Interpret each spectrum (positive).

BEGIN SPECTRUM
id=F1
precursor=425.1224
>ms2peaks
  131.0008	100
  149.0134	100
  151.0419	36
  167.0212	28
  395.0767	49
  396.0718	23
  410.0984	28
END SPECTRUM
Composition C21H22NaO8+; not identified further. A better scan would help confirm this. Some main peaks are unassigned, so the spectrum may be mixed. RT 5.7 min.

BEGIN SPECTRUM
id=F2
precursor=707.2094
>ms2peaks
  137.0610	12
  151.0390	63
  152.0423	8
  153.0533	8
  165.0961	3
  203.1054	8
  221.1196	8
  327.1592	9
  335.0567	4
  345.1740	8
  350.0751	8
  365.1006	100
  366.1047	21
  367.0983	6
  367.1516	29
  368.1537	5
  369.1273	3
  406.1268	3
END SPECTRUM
[2M+Na]+ of C19H18O6; probably Scutellarein tetramethyl ether, COc1ccc(-c2cc(=O)c3c(OC)c(OC)c(OC)cc3o2)cc1 or a near isomer. Another ion of the same compound would help confirm this. RT 5.8 min.

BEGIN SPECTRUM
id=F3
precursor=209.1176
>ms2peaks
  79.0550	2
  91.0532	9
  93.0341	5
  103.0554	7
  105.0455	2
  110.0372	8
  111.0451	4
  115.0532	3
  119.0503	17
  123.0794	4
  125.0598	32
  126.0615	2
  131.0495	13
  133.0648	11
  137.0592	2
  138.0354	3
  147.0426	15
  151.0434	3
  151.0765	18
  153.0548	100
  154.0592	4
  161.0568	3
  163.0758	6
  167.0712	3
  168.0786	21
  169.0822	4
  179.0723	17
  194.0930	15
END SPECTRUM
Neutral losses: C4H8 to 153.0548. Composition C12H17O3+; not identified further. Likely class: Phenol ethers. RT 5.8 min.

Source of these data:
Source given for the study: food metagenome
Mass spectrometer: maXis
Method: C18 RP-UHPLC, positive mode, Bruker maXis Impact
Beverage category: grain/grass
Material: Spiced Jaegermeister 35.5% ABV
Extract: ethanol extraction
Dataset: GFOP beverage
